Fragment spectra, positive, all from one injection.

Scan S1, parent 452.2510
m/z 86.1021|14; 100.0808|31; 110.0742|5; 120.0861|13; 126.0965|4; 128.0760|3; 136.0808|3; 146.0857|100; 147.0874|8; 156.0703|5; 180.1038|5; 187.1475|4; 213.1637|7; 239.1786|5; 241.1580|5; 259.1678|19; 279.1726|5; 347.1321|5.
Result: Best ion formula, uncertain: C20H38NO10+. The call may need more than this one scan. Much of the strong signal is not assigned to this ion. Retention time: 218 s.

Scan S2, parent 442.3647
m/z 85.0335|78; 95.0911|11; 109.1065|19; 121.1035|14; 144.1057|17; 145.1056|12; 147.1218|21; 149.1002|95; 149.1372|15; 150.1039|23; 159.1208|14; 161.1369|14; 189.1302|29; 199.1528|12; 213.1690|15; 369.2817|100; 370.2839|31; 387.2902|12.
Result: No confident formula. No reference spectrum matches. Retention time: 345 s.

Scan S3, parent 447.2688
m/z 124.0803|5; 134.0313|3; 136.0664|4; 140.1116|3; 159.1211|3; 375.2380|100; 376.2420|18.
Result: Ranked ion formulas (unconfirmed): C25H39N2O3S+ (73% of fragment height). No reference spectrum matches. Retention time: 275 s.

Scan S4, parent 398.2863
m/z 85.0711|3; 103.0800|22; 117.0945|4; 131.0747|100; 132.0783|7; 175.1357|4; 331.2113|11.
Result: Ranked ion formulas (unconfirmed): C21H40N3O2S+ (63% of fragment height). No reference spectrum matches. Retention time: 269 s.

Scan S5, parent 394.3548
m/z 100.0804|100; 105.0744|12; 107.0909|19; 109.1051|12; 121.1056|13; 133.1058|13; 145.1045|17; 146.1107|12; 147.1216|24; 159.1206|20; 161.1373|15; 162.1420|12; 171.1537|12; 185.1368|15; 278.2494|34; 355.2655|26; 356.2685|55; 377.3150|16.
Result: No confident formula. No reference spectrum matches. Retention time: 323 s.

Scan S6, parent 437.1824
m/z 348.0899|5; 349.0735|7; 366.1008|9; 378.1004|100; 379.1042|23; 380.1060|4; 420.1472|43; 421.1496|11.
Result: Ranked ion formulas (unconfirmed): C23H25N4O5+ (73% of fragment height). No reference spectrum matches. Retention time: 242 s.

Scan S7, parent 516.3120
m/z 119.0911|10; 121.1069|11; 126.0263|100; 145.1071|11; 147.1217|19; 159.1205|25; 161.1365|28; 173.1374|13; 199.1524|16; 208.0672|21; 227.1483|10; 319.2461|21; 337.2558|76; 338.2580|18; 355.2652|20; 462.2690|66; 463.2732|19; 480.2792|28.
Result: Ranked ion formulas (unconfirmed): C25H46N3O6S+ (88% of fragment height). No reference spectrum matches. Retention time: 256 s.

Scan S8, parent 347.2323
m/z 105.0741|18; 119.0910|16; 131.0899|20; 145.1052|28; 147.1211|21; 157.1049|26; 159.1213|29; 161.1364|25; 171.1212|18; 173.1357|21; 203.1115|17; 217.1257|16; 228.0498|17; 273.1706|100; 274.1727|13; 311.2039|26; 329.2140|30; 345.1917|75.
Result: Best ion formula, uncertain: C20H31N2O3+. The call may need more than this one scan. Much of the strong signal is not assigned to this ion. Retention time: 241 s.

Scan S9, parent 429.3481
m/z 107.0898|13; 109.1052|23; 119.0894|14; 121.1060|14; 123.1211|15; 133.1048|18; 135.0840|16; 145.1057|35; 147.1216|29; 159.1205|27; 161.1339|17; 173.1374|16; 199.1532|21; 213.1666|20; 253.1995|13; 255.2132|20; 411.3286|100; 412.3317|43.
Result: Fragments with one fitting formula: 161.1339 C12H17+. No confident formula. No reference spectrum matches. Retention time: 386 s.

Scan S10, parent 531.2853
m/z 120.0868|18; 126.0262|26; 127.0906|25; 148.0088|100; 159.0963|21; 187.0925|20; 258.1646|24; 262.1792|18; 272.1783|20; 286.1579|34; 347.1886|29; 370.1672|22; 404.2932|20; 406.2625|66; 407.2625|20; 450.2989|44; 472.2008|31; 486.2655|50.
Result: Precursor loses CH3NO to 486.2655. No confident formula. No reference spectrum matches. Retention time: 263 s.

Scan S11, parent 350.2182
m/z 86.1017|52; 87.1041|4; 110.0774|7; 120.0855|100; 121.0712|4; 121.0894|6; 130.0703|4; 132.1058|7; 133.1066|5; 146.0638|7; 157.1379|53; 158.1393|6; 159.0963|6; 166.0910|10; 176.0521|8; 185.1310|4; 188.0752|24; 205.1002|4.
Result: Best ion formula, uncertain: C20H32NO2S+. This scan alone may not settle the call. Retention time: 221 s.
Peak assignments: 120.0855 C5H14NS+; 130.0703 C6H12NS+; 133.1066 C7H17S+; 146.0638 C6H12NOS+; 166.0910 C6H16NO2S+; 188.0752 C8H14NO2S+

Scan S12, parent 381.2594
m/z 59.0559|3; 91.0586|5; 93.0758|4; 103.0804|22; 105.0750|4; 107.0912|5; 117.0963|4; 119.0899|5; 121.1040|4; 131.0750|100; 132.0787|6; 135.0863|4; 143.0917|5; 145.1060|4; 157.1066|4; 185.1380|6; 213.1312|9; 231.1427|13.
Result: Ranked ion formulas (unconfirmed): C21H37N2O2S+ (54% of fragment height). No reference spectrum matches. Retention time: 268 s.

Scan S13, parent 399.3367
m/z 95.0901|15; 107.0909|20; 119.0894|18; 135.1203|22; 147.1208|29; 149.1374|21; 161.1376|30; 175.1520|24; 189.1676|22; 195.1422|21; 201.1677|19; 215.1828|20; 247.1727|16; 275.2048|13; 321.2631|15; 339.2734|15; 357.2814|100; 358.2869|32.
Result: Best ion formula, uncertain: C21H43N4O3+. The call may need more than this one scan. Much of the strong signal is not assigned to this ion. Retention time: 369 s.

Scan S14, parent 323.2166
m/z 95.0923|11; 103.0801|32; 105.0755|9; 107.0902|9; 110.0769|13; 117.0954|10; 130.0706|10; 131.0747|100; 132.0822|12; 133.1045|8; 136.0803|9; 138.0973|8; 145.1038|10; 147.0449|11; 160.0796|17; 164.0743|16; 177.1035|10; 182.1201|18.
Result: Fragments with one fitting formula: 132.0822 C9H10N+. No confident formula. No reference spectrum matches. Retention time: 243 s.

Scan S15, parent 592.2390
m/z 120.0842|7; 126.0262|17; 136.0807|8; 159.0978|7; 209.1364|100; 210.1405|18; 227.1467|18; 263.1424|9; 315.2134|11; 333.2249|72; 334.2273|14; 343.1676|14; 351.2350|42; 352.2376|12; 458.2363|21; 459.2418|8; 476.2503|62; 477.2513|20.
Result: Ranked ion formulas (unconfirmed): C33H38NO7S+ (92% of fragment height). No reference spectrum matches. Retention time: 236 s.

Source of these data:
Sample origin: Mus musculus
MS platform: impact
Material: feces
Health: Chagas disease (infected)
Method: LC-MS C18 positive ESI, maXis Impact
Latitude and longitude as deposited: 32.84 N, 117.26 W
Infection phase: post
Extract: 50% methanol
Time: day 24 post-infection
Treatment: Trypanosoma cruzi infection (CL+Luc)
Tags: Chagas, fecal, Trypanosoma cruzi
Accession: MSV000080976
